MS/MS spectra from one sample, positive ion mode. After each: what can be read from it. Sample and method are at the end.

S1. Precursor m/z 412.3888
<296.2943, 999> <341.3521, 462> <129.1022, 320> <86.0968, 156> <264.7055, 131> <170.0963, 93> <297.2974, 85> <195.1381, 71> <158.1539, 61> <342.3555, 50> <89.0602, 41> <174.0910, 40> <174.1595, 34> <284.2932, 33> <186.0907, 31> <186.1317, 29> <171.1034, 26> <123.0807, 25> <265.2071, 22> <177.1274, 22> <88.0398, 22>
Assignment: Tentative composition C24H50N3O2+. RT 15.9 min.

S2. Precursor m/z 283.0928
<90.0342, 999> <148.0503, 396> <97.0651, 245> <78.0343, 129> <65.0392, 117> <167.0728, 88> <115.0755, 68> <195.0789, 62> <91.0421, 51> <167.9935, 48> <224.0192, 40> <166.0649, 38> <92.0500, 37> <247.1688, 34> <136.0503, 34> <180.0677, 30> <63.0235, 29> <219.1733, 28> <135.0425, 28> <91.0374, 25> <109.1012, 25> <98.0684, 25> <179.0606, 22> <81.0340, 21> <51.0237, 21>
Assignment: Tentatively 1-(benzotriazol-1-yloxymethoxy)benzotriazole, c1ccc2c(c1)nnn2OCOn1nnc2ccccc21 or a related isomer (C13H10N6O2, [M+H]+). RT 16.8 min.
Structure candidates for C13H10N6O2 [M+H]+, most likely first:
0.37 1-(benzotriazol-1-yloxymethoxy)benzotriazole, c1ccc2c(c1)nnn2OCOn1nnc2ccccc21
0.06 N,N'-bis(2,1,3-benzoxadiazol-4-yl)methanediamine, c1cc(NCNc2cccc3nonc23)c2nonc2c1
0.57 not listed
Peak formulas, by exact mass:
65.0392 = C5H5+
78.0343 = C5H4N+
90.0342 = C6H4N+ (C7H7N5O2 lost)
148.0503 = C7H6N3O+ (C6H5N3O lost)

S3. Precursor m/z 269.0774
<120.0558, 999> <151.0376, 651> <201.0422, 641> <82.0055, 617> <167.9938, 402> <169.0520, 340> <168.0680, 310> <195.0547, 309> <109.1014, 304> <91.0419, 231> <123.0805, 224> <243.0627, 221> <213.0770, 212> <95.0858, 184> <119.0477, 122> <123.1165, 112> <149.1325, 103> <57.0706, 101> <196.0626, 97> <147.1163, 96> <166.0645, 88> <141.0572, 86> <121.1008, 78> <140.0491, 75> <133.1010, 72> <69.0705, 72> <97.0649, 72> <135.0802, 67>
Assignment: Reads as calcium adduct ion (CaC8H18N2O4Na+). RT 17.0 min.

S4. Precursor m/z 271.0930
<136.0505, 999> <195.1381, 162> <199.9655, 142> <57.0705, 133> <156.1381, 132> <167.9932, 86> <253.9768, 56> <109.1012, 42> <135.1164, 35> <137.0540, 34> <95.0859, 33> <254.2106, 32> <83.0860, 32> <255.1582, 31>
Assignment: Tentative composition C12H11N6O2+. Another ion of the same compound would help confirm this. RT 17.0 min.
Peak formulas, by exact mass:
136.0505 = C6H6N3O+ (C6H5N3O lost)

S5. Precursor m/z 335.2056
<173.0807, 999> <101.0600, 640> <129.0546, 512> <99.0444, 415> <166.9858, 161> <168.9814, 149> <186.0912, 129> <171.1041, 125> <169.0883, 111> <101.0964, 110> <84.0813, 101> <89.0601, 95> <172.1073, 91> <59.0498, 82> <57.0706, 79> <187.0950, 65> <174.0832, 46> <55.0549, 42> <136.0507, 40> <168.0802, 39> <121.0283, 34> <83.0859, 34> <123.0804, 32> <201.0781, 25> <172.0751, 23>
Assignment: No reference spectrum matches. No formula scored well. Low-mass fragments fit 129.0546 C6H9O3+, 101.0964 C6H13O+, 101.0600 C5H9O2+, 99.0444 C5H7O2+, 89.0601 C4H9O2+, 84.0813 C5H10N+, 59.0498 C3H7O+, 57.0706 C4H9+. RT 17.3 min.

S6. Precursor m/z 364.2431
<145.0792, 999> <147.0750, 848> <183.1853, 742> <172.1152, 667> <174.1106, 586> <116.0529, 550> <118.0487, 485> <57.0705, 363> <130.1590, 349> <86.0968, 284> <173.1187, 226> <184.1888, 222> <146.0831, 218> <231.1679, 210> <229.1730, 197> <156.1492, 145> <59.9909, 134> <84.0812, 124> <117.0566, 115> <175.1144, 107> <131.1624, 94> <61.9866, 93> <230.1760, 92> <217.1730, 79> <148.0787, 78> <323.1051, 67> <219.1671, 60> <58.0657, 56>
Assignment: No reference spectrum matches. No formula scored well. Low-mass fragments fit 130.1590 C8H20N+, 86.0968 C5H12N+, 84.0812 C5H10N+, 58.0657 C3H8N+, 57.0705 C4H9+. Possible markers: 86.0968 (leucine or isoleucine immonium). RT 17.3 min.

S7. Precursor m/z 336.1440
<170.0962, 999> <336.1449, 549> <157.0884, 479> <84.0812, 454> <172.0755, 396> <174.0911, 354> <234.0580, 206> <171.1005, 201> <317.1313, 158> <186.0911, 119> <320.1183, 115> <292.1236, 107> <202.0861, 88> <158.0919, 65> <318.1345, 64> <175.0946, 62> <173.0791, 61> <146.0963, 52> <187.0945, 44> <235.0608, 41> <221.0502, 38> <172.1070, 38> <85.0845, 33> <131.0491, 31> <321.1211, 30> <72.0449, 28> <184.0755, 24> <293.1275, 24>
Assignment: Tentative composition C17H23N2O3S+. What was isolated is the M+1 isotope of that ion. RT 18.0 min.

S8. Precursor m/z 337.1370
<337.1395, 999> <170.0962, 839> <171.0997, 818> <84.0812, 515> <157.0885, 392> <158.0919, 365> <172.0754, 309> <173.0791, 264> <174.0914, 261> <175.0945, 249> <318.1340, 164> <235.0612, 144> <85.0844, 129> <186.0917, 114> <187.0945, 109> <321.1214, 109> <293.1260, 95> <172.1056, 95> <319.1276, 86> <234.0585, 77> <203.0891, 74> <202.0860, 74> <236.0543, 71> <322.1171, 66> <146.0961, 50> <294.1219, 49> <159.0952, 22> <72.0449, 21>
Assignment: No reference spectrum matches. No formula scored well. Losses from the precursor: H2O to 319.1276. Low-mass fragments fit 84.0812 C5H10N+. Possible markers: 84.0812 (lysine or pipecolate immonium). RT 18.1 min.

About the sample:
Source given for the study: environmental samples
Sample metadata: method: carboxylic derivatization
Data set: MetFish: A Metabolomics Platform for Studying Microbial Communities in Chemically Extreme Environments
